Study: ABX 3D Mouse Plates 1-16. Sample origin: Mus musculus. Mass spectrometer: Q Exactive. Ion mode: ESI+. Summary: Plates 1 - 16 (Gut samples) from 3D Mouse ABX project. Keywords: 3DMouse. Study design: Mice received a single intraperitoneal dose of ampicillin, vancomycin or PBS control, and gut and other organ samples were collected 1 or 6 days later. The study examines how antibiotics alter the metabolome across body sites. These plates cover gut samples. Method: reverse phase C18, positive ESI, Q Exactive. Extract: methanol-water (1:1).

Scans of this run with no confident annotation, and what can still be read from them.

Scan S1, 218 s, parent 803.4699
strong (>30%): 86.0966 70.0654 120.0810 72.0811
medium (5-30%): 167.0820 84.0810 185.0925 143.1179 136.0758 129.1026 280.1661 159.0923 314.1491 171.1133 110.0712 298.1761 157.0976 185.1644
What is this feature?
Small ions: 171.1133 C8H15N2O2+, 159.0923 C10H11N2+, 157.0976 C7H13N2O2+, 143.1179 C7H15N2O+, 136.0758 C8H10NO+, 129.1026 C6H13N2O+, 120.0810 C8H10N+, 110.0712 C5H8N3+, 86.0966 C5H12N+, 84.0810 C5H10N+, 72.0811 C4H10N+, 70.0654 C4H8N+. Possible markers: 136.0758 (tyrosine immonium), 120.0810 (phenylalanine immonium), 86.0966 (leucine or isoleucine immonium). Formula: undetermined. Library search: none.

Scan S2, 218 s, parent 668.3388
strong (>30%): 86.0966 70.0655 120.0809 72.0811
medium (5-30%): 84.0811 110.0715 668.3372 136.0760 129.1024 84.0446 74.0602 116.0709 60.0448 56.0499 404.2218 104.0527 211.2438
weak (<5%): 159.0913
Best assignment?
Small ions: 136.0760 C8H10NO+, 129.1024 C6H13N2O+, 120.0809 C8H10N+, 116.0709 C5H10NO2+, 110.0715 C5H8N3+, 86.0966 C5H12N+, 84.0811 C5H10N+, 84.0446 C4H6NO+, 74.0602 C3H8NO+, 72.0811 C4H10N+, 70.0655 C4H8N+, 60.0448 C2H6NO+, 56.0499 C3H6N+. Possible markers: 136.0760 (tyrosine immonium), 120.0809 (phenylalanine immonium), 110.0715 (histidine immonium). Formula: undetermined. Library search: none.

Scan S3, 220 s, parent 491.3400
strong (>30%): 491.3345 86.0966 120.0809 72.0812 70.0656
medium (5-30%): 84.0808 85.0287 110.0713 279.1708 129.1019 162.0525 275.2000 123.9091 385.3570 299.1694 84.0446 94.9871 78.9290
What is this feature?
Tentatively the lipid CAR 18:1;O4 (C25H47NO8, [M+H]+). The selected precursor is its M+1 isotope peak. Estimated probability 0.73.

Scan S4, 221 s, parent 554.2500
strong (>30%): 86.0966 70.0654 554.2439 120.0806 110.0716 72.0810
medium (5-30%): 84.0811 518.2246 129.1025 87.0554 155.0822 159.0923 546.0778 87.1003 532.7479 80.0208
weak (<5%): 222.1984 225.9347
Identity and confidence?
Small ions: 159.0923 C10H11N2+, 129.1025 C6H13N2O+, 120.0806 C8H10N+, 87.0554 C3H7N2O+, 86.0966 C5H12N+, 84.0811 C5H10N+, 72.0810 C4H10N+, 70.0654 C4H8N+. Possible markers: 120.0806 (phenylalanine immonium), 86.0966 (leucine or isoleucine immonium), 70.0654 (proline immonium). Formula: undetermined. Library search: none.

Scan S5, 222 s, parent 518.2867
strong (>30%): 86.0965 [C5H12N+] 104.1070 [C5H14NO+] 70.0655 [C4H8N+] 110.0714
medium (5-30%): 120.0808 [C8H10N+] 72.0811 [C4H10N+] 146.9818 [C2H5NaO4P+] 84.0808 [C5H10N+] 335.2189 [C18H32NaO4+] 195.0882
weak (<5%): 87.0999 84.0449 [C4H6NO+] 129.1023 209.1028 373.1397 56.0501 157.1342 105.1105
Best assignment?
Tentatively the lipid PC 15:0 (C23H46NO8P, [M+Na]+). A better scan would help confirm this. Estimated probability 0.56.

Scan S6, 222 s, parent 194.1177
strong (>30%): 194.1178 [C11H16NO2+ precursor] 135.0441 [C8H7O2+]
medium (5-30%): 58.0656 [C3H8N+]
weak (<5%): 107.0490 [C7H7O+] 149.0593 136.0478 128.9134
What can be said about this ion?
[M]+ of C11H16NO2; best candidate, uncertain: (4-carboxyphenyl)methyl-trimethylazanium, C[N+](C)(C)Cc1ccc(C(=O)O)cc1. Estimated probability 0.58.
Possible structures for C11H16NO2 [M]+ (probability): (4-carboxyphenyl)methyl-trimethylazanium, C[N+](C)(C)Cc1ccc(C(=O)O)cc1, p=0.58 | (3-carboxyphenyl)methyl-trimethylazanium, C[N+](C)(C)Cc1cccc(C(=O)O)c1, p=0.06 | none of these, p=0.36

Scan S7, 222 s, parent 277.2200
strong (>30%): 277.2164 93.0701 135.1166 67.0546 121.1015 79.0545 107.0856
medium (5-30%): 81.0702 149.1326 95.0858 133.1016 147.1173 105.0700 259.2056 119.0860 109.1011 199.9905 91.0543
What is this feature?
Small ions: 67.0546 C5H7+. Formula candidates: C15H33O2S+ (87% of fragment height). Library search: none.

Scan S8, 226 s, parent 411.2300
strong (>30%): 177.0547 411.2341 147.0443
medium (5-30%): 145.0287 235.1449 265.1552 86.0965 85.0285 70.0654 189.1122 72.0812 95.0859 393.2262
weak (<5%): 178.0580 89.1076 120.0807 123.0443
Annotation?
Small ions: 95.0859 C7H11+, 86.0965 C5H12N+, 85.0285 C4H5O2+, 72.0812 C4H10N+, 70.0654 C4H8N+. Possible markers: 86.0965 (leucine or isoleucine immonium). Formula candidates: C21H35N2O4S+ (92% of fragment height). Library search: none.

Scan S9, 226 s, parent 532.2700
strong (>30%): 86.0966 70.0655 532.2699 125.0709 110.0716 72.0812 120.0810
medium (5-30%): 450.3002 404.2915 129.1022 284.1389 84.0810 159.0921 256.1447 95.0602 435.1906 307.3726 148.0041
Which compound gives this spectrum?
Small ions: 159.0921 C10H11N2+, 129.1022 C6H13N2O+, 125.0709 C6H9N2O+, 120.0810 C8H10N+, 95.0602 C5H7N2+, 86.0966 C5H12N+, 84.0810 C5H10N+, 72.0812 C4H10N+, 70.0655 C4H8N+. Possible markers: 120.0810 (phenylalanine immonium), 86.0966 (leucine or isoleucine immonium), 70.0655 (proline immonium). Formula: undetermined. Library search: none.

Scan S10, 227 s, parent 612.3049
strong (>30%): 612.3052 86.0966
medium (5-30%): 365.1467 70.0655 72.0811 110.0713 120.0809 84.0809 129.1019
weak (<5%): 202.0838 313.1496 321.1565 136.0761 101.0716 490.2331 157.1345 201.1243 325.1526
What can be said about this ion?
Small ions: 136.0761 C8H10NO+, 120.0809 C8H10N+, 110.0713 C5H8N3+, 101.0716 C4H9N2O+, 86.0966 C5H12N+, 84.0809 C5H10N+, 72.0811 C4H10N+, 70.0655 C4H8N+. Possible markers: 120.0809 (phenylalanine immonium), 110.0713 (histidine immonium), 86.0966 (leucine or isoleucine immonium). Formula: undetermined. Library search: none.

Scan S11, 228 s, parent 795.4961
strong (>30%): 86.0966 [C5H12N+] 70.0654 [C4H8N+]
medium (5-30%): 84.0810 [C5H10N+] 72.0812 [C4H10N+] 120.0809 [C8H10N+] 84.0447 [C4H6NO+] 129.1025 [C6H13N2O+] 110.0712 [C5H8N3+] 136.0756 [C8H10NO+] 104.0529 101.0711 [C4H9N2O+] 226.1192 [C10H16N3O3+] 314.0804 [C20H12NO3+] 647.3115 60.0448 [C2H6NO+] 351.0623 68.9755
What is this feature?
Best ion formula, uncertain: C38H67N8O10+. Another ion of the same compound would help confirm this. Estimated probability 0.57.

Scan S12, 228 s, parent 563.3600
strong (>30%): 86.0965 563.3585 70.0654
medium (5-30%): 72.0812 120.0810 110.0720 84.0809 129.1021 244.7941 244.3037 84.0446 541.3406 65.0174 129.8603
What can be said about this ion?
Small ions: 129.1021 C6H13N2O+, 120.0810 C8H10N+, 86.0965 C5H12N+, 84.0809 C5H10N+, 84.0446 C4H6NO+, 72.0812 C4H10N+, 70.0654 C4H8N+. Possible markers: 120.0810 (phenylalanine immonium), 86.0965 (leucine or isoleucine immonium), 70.0654 (proline immonium). Formula: undetermined. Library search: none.

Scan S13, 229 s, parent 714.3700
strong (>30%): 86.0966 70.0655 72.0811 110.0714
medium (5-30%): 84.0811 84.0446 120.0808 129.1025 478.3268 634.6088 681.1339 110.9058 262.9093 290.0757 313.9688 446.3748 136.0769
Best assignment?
Small ions: 129.1025 C6H13N2O+, 120.0808 C8H10N+, 110.0714 C5H8N3+, 86.0966 C5H12N+, 84.0811 C5H10N+, 84.0446 C4H6NO+, 72.0811 C4H10N+, 70.0655 C4H8N+. Possible markers: 110.0714 (histidine immonium), 86.0966 (leucine or isoleucine immonium), 84.0811 (lysine or pipecolate immonium). Formula: undetermined. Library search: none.

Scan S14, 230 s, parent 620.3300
strong (>30%): 206.1177 [C12H16NO2+] 86.0965 [C5H12N+] 72.0811 [C4H10N+] 70.0656 [C4H8N+] 277.1914 [C16H25N2O2+] 110.0713 [C5H8N3+] 120.0805 [C8H10N+]
medium (5-30%): 454.2681 [C23H38N2O7+•] 84.0809 [C5H10N+] 250.1088 129.1024 [C6H13N2O+] 472.2802 [C26H38N3O5+] 84.0443 [C4H6NO+] 107.0490 [C7H7O+] 87.0550 [C3H7N2O+] 102.0549 [C4H8NO2+] 363.1917 [C19H27N2O5+] 156.0770 [C6H10N3O2+]
What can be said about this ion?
Best ion formula, uncertain: C35H46N3O7+. A better scan would help confirm this. Estimated probability 0.67.

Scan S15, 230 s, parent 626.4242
strong (>30%): 86.0966 [C5H12N+] 70.0655 [C4H8N+] 120.0808 [C8H10N+] 72.0811 [C4H10N+]
medium (5-30%): 84.0811 [C5H10N+] 110.0715 [C5H8N3+] 115.0866 [C5H11N2O+] 129.1028 [C6H13N2O+] 84.0448 [C4H6NO+] 60.0450 [C2H6NO+]
weak (<5%): 215.1407 87.1003 130.9559 136.0759 [C8H10NO+] 105.8960 141.1023 [C7H13N2O+] 121.0845 56.0500
Best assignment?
The ion is C30H56N7O7+. Class: Carboxylic acids and derivatives. A better scan would help confirm this. Estimated probability 0.91.

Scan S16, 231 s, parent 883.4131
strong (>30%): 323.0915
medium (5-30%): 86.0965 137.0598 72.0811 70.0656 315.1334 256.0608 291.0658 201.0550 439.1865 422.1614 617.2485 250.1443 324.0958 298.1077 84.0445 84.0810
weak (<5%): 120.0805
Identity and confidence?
Small ions: 86.0965 C5H12N+, 84.0810 C5H10N+, 84.0445 C4H6NO+, 72.0811 C4H10N+, 70.0656 C4H8N+. Possible markers: 86.0965 (leucine or isoleucine immonium), 70.0656 (proline immonium). Formula: undetermined. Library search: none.

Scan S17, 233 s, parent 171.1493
strong (>30%): 89.0710 [C3H9N2O+] 171.1493 [C9H19N2O+ precursor] 72.0447 [C3H6NO+]
medium (5-30%): 83.0857 [C6H11+] 148.9772 72.0812 [C4H10N+] 55.0547 [C4H7+] 130.9666 86.0964 [C5H12N+] 92.0494 [C6H6N+]
weak (<5%): 93.0576 107.9504 125.9608 156.0945 89.9401 97.1015 143.0852
Annotation?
Likely formula C9H18N2O ([M+H]+, ion C9H19N2O+). Estimated probability 0.88.
Possible structures for C9H18N2O [M+H]+ (probability): 3-Cyclohexyl-1,1-dimethylurea, CN(C)C(=O)NC1CCCCC1, p=0.27 | none of these, p=0.73

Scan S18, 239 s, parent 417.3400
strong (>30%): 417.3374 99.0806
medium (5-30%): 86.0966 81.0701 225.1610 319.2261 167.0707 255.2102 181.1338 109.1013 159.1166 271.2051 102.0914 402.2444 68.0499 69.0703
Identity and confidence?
Small ions: 167.0707 C9H11O3+, 159.1166 C12H15+, 109.1013 C8H13+, 102.0914 C5H12NO+, 99.0806 C6H11O+, 86.0966 C5H12N+, 81.0701 C6H9+, 69.0703 C5H9+, 68.0499 C4H6N+. Possible markers: 86.0966 (leucine or isoleucine immonium). Formula: undetermined. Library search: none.

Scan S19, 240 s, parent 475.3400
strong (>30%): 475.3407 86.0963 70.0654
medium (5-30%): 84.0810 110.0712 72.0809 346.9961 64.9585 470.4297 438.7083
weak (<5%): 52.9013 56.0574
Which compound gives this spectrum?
Small ions: 110.0712 C5H8N3+, 86.0963 C5H12N+, 84.0810 C5H10N+, 72.0809 C4H10N+, 70.0654 C4H8N+. Possible markers: 110.0712 (histidine immonium), 86.0963 (leucine or isoleucine immonium), 84.0810 (lysine or pipecolate immonium). Formula: undetermined. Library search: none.

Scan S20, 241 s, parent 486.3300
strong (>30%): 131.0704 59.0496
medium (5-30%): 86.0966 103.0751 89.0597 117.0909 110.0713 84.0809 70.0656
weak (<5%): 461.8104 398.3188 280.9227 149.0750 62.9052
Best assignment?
Small ions: 131.0704 C6H11O3+, 117.0909 C6H13O2+, 110.0713 C5H8N3+, 89.0597 C4H9O2+, 86.0966 C5H12N+, 84.0809 C5H10N+, 70.0656 C4H8N+, 59.0496 C3H7O+. Possible markers: 86.0966 (leucine or isoleucine immonium). Formula: undetermined. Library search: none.

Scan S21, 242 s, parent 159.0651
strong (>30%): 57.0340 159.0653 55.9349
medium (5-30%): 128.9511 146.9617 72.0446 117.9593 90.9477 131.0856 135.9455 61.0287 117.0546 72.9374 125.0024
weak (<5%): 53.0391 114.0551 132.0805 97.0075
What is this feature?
Likely formula C7H10O4 ([M+H]+, ion C7H11O4+).

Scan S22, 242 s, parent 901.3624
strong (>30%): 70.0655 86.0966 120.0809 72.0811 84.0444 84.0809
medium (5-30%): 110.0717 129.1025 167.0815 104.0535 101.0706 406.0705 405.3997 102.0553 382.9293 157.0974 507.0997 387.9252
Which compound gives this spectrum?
Small ions: 167.0815 C8H11N2O2+, 157.0974 C7H13N2O2+, 129.1025 C6H13N2O+, 120.0809 C8H10N+, 102.0553 C4H8NO2+, 101.0706 C4H9N2O+, 86.0966 C5H12N+, 84.0809 C5H10N+, 84.0444 C4H6NO+, 72.0811 C4H10N+, 70.0655 C4H8N+. Possible markers: 120.0809 (phenylalanine immonium), 86.0966 (leucine or isoleucine immonium), 84.0809 (lysine or pipecolate immonium). Formula: undetermined. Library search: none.

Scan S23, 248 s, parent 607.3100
strong (>30%): 180.1019 [C10H14NO2+] 303.1704 [C17H23N2O3+] 86.0966 [C5H12N+]
medium (5-30%): 70.0656 [C4H8N+] 72.0811 [C4H10N+] 110.0714 [C5H8N3+] 84.0810 [C5H10N+] 120.0810 [C8H10N+] 124.0754 [C7H10NO+]
weak (<5%): 156.0546 258.0817 102.0552 66.9789 61.0162
Which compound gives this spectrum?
Best ion formula, uncertain: C33H43N4O7+. A better scan would help confirm this. Estimated probability 0.80.

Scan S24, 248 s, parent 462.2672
strong (>30%): 126.0221 [C2H8NO3S+] 337.2528 [C24H33O+] 462.2681 [C26H40NO4S+ precursor] 319.2422 [C24H31+] 209.1327 [C16H17+] 227.1427 [C16H19O+]
medium (5-30%): 159.1169 [C12H15+] 208.0642 [C7H14NO4S+] 227.1778 213.1636 [C16H21+] 199.1483 [C15H19+] 107.0858 [C8H11+] 145.1014 [C11H13+] 157.1016 [C12H13+] 147.1168 [C11H15+] 185.1328 [C14H17+] 133.1014 [C10H13+] 119.0858 [C9H11+]
Best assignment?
Best ion formula, uncertain: C26H40NO4S+. Estimated probability 0.64.

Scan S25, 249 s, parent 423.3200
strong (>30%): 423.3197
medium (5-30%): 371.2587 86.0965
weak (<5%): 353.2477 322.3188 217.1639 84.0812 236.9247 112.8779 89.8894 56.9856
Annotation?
Best ion formula, uncertain: C22H44N2NaO4+. Another ion of the same compound would help confirm this.
